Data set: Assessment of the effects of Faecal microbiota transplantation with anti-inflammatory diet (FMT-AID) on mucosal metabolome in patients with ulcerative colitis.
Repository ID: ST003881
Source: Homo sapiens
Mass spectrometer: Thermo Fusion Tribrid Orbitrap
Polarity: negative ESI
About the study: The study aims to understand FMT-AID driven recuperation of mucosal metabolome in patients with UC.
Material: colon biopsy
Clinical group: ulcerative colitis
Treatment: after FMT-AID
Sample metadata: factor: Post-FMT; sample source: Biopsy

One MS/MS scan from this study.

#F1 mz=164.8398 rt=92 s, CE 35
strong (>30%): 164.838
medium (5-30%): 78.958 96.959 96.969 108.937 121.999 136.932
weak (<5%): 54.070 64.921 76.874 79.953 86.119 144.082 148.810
Likely inorganic or metal-containing ion.
